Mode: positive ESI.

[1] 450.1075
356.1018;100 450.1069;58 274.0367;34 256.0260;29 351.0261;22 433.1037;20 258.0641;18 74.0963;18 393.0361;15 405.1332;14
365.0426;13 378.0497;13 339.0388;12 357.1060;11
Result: Low-mass fragments fit 74.0963 C4H12N+. RT 3.3 min.

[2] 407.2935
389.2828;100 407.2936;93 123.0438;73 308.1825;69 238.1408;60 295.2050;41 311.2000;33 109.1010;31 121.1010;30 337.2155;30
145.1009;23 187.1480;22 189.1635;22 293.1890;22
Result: Best ion formula, uncertain: C28H39O2+. (p = 0.77). RT 4.9 min.
Peak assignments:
m/z 407.2936 C28H39O2+ precursor
m/z 389.2828 C28H37O+ loss of H2O
m/z 337.2155 C23H29O2+ loss of C5H10
m/z 311.2000 C21H27O2+ loss of C7H12
m/z 295.2050 C21H27O+ loss of C7H12O
m/z 293.1890 C21H25O+ loss of C7H14O
m/z 189.1635 C14H21+
m/z 187.1480 C14H19+
m/z 145.1009 C11H13+
m/z 123.0438 C7H7O2+
m/z 109.1010 C8H13+

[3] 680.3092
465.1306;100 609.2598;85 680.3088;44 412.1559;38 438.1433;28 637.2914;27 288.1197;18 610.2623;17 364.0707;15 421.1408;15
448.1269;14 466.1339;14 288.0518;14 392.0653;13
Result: No confident match or formula. RT 5.2 min.

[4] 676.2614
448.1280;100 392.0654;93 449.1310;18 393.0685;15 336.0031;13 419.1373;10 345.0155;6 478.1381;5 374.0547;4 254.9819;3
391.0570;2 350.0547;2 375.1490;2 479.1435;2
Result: Formula candidates: C37H39N3NaO8+, score 0.56. The first would be C37H39N3O8 as [M+Na]+. RT 4.9 min.

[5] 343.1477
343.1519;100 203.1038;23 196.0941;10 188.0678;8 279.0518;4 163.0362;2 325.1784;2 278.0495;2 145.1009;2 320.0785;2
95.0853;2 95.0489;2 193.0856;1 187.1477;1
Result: Low-mass fragments fit 145.1009 C11H13+, 95.0853 C7H11+, 95.0489 C6H7O+. RT 4.2 min.

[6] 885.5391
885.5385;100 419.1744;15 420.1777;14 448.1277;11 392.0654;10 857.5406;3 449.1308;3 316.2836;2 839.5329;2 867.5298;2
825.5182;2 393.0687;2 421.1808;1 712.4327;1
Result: Losses from the precursor: H2O to 867.5298, CH2O2 to 839.5329, C2H4O2 to 825.5182. RT 5.6 min.

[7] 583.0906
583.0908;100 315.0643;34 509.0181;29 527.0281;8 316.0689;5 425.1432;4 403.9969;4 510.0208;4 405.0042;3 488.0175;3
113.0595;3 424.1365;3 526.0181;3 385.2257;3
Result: Losses from the precursor: C4H8 to 527.0281. Low-mass fragments fit 113.0595 C6H9O2+. RT 5.1 min.

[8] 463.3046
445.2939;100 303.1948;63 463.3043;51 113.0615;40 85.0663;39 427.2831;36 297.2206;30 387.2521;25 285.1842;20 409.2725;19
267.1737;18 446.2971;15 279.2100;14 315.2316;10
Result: C27H43O6+; most likely C27H42O6 as [M+H]+. No structure assigned. (p = 0.76). RT 3.7 min.
Peak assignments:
m/z 463.3043 C27H43O6+ precursor
m/z 445.2939 C27H41O5+ loss of H2O
m/z 427.2831 C27H39O4+ loss of 2 H2O
m/z 409.2725 C27H37O3+ loss of 3 H2O
m/z 387.2521 C24H35O4+ loss of C3H8O2
m/z 315.2316 C21H31O2+ loss of C6H12O4
m/z 303.1948 C19H27O3+ loss of C8H16O3
m/z 297.2206 C21H29O+ loss of C6H14O5
m/z 285.1842 C19H25O2+ loss of C8H18O4

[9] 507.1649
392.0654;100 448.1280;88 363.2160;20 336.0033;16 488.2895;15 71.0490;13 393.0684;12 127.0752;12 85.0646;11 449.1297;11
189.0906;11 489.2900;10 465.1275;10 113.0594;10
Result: Low-mass fragments fit 127.0752 C7H11O2+, 113.0594 C6H9O2+, 85.0646 C5H9O+, 71.0490 C4H7O+. RT 4.4 min.

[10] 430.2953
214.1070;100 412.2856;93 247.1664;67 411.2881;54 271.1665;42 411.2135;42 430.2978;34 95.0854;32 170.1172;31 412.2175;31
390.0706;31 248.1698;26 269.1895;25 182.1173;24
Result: Best ion formula, uncertain: C26H40NO4+. A better scan would help confirm this. RT 4.9 min.

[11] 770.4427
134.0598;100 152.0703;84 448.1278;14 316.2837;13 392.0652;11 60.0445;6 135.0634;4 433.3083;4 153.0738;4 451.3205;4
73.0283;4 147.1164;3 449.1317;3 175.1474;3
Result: Best ion formula, uncertain: C43H64NO11+. (p = 0.50). RT 5.6 min.
Candidates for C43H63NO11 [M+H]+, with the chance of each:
CNc1ccccc1C(=O)OC1CC2(C)C(O)CC3(C)C4(C)CCC5C(C)(CO)C(OC6OCC(O)C(O)C6O)CCC5(C)C4CC4OC43C2CC1(C)C=O (0.45)
none of these (0.55)
Peak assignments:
m/z 433.3083 C30H41O2+
m/z 316.2837 C18H38NO3+
m/z 152.0703 C8H10NO2+
m/z 134.0598 C8H8NO+
m/z 60.0445 C2H6NO+

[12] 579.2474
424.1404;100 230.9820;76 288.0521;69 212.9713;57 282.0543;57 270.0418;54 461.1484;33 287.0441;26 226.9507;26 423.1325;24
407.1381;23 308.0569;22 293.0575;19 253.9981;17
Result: Formula candidates: C27H39N4O8S+, score 0.10. RT 4.9 min.

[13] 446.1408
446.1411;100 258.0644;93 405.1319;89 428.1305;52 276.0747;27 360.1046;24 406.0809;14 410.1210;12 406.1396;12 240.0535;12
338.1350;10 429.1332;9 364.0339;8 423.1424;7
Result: The ion is C20H25NNaO9+. Another ion of the same compound would help confirm this. RT 3.4 min.

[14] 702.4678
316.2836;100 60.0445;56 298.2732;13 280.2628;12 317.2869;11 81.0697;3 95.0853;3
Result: Low-mass fragments fit 60.0445 C2H6NO+. Formula candidates: C36H68N3O8S+, score 0.14. RT 5.7 min.

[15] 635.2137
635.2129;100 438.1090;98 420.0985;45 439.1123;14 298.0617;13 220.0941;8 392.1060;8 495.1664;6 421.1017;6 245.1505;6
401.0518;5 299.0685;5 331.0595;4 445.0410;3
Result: Unknown. RT 5.4 min.

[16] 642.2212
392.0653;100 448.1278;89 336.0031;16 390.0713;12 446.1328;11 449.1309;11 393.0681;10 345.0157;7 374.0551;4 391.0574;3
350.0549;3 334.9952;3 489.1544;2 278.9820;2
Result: No annotation. RT 4.7 min.

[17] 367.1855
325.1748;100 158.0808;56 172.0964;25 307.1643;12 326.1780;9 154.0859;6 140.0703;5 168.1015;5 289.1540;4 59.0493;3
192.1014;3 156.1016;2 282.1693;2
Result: Best ion formula, uncertain: C18H27N2O6+. (p = 0.65). RT 4.1 min.
Peak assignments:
m/z 325.1748 C16H25N2O5+ loss of C2H2O
m/z 307.1643 C16H23N2O4+ loss of C2H4O2
m/z 289.1540 C16H21N2O3+ loss of C2H6O3
m/z 172.0964 C8H14NO3+ loss of C10H13NO3
m/z 168.1015 C9H14NO2+ loss of C9H13NO4
m/z 158.0808 C7H12NO3+
m/z 154.0859 C8H12NO2+
m/z 140.0703 C7H10NO2+

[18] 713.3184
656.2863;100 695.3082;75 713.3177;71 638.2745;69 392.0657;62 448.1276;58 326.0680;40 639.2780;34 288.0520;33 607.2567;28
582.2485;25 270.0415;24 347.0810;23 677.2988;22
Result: Losses from the precursor: H2O to 695.3082, 2 H2O to 677.2988. Formula candidates: C39H45N4O9+, score 0.08. RT 5.1 min.

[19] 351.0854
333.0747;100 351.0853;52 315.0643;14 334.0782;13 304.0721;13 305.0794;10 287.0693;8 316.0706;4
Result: C20H15O6+; most likely C20H14O6 as [M+H]+. No structure assigned. (p = 0.88). RT 3.7 min.
Candidates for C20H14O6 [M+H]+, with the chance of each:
4,7,8,9,10-pentahydroxy-8,9-dihydro-7H-perylen-3-one, O=C1C=Cc2c3ccc(O)c4c3c(c3ccc(O)c1c23)C(O)C(O)C4O (0.23)
Stemphyltoxin II, O=C1CCC2(O)c3c(ccc(O)c31)-c1ccc(O)c3c1C2C1OC1C3=O (0.20)
Alteichin, O=C1CC(O)C2c3c(ccc(O)c31)-c1ccc(O)c3c1C2(O)C=CC3=O (0.16)
none of these (0.41)
Peak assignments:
m/z 351.0853 C20H15O6+ precursor
m/z 333.0747 C20H13O5+ loss of H2O
m/z 315.0643 C20H11O4+ loss of 2 H2O
m/z 305.0794 C19H13O4+ loss of CH2O2
m/z 304.0721 C19H12O4+•
m/z 287.0693 C19H11O3+ loss of CH2O2 + H2O

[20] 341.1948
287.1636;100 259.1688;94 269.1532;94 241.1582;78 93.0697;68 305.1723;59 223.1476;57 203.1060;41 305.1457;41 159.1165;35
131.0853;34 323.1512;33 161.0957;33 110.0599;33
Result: Losses from the precursor: 3 H2O to 287.1636. Low-mass fragments fit 159.1165 C12H15+, 131.0853 C10H11+, 110.0599 C6H8NO+, 93.0697 C7H9+. RT 3.8 min.

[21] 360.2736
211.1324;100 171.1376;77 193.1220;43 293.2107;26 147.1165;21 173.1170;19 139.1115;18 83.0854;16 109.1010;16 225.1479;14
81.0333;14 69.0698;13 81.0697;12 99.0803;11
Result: C19H38NO5+; most likely C19H34O5 as [M+NH4]+. No structure assigned. Class: Fatty Acyls. (p = 0.93). RT 5.5 min.
Peak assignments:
m/z 293.2107 C18H29O3+ loss of CH9NO2
m/z 193.1220 C12H17O2+ loss of C7H21NO3
m/z 173.1170 C9H17O3+ loss of C10H21NO2
m/z 171.1376 C10H19O2+ loss of C9H19NO3
m/z 147.1165 C11H15+
m/z 139.1115 C9H15O+
m/z 109.1010 C8H13+
m/z 99.0803 C6H11O+
m/z 83.0854 C6H11+
m/z 81.0697 C6H9+
m/z 81.0333 C5H5O+
m/z 69.0698 C5H9+

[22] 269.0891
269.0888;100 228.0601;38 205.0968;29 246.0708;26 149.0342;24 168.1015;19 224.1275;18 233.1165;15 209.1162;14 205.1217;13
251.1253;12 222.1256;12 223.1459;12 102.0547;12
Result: Best ion formula, uncertain: C13H14N2NaO3+. Another ion of the same compound would help confirm this. RT 3.4 min.

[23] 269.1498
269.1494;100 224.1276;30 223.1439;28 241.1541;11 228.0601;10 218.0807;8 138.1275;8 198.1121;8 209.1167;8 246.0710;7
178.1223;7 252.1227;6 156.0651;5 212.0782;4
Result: Best ion formula, uncertain: C13H21N2O4+. (p = 0.77). RT 3.4 min.
Peak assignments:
m/z 269.1494 C13H21N2O4+ precursor
m/z 252.1227 C13H18NO4+ loss of NH3
m/z 241.1541 C12H21N2O3+ loss of CO
m/z 224.1276 C12H18NO3+ loss of CH3NO
m/z 223.1439 C12H19N2O2+ loss of CH2O2
m/z 212.0782 C9H12N2O4+•
m/z 209.1167 C12H17O3+ loss of CH4N2O
m/z 198.1121 C10H16NO3+ loss of C3H5NO
m/z 178.1223 C11H16NO+ loss of C2H5NO3
m/z 156.0651 C7H10NO3+ loss of C6H11NO
m/z 138.1275 C9H16N+ loss of C4H5NO4

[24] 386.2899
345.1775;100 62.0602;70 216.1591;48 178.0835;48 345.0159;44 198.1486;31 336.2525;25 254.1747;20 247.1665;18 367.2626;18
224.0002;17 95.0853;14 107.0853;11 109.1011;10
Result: C21H40NO5+; most likely C21H39NO5 as [M+H]+. No structure assigned. A better scan would help confirm this. (p = 0.83). RT 4.9 min.
Peak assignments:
m/z 336.2525 C20H34NO3+ loss of CH6O2
m/z 254.1747 C14H24NO3+ loss of C7H16O2
m/z 216.1591 C11H22NO3+ loss of C10H18O2
m/z 198.1486 C11H20NO2+ loss of C10H20O3
m/z 109.1011 C8H13+
m/z 107.0853 C8H11+
m/z 95.0853 C7H11+
m/z 62.0602 C2H8NO+

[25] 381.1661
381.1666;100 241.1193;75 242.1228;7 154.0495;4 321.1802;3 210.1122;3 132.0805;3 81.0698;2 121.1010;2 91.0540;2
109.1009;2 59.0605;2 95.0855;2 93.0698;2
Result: C21H26NaO5+; most likely C21H26O5 as [M+Na]+. No structure assigned. (p = 0.81). RT 5.0 min.
Peak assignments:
m/z 381.1666 C21H26NaO5+ precursor
m/z 241.1193 C14H18NaO2+ loss of C7H8O3

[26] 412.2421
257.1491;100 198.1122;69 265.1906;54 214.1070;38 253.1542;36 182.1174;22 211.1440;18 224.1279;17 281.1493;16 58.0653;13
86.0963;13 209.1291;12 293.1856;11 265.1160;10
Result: Low-mass fragments fit 86.0963 C5H12N+, 58.0653 C3H8N+. RT 4.1 min.

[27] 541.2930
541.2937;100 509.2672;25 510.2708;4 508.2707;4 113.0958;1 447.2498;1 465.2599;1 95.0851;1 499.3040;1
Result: Losses from the precursor: CH4O to 509.2672. Formula candidates: C27H45N2O7S+, score 0.62. RT 5.3 min.

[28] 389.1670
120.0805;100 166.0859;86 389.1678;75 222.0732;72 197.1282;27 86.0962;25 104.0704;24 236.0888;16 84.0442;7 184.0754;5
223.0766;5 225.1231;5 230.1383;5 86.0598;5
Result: Low-mass fragments fit 120.0805 C8H10N+, 104.0704 C4H10NO2+, 86.0962 C5H12N+, 84.0442 C4H6NO+. RT 4.1 min.

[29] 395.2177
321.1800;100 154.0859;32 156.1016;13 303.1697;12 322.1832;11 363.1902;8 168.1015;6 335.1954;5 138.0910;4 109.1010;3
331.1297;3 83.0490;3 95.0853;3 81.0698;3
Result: Formula candidates: C20H31N2O6+, score 0.72. The first would be C20H30N2O6 as [M+H]+. If C20H31N2O6+: fragments: 363.1902 C19H27N2O5+, 335.1954 C18H27N2O4+, 321.1800 C17H25N2O4+, 303.1697 C17H23N2O3+, 168.1015 C9H14NO2+, 156.1016 C8H14NO2+, 154.0859 C8H12NO2+. RT 4.8 min.

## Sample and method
Sample origin: Alternaria
Acquired on: Q Exactive
Time: 3 weeks
Method: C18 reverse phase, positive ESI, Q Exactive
Extract: ethyl acetate
Material: fungal culture extract
Study: Chemical and Genetic Fungal Diversity
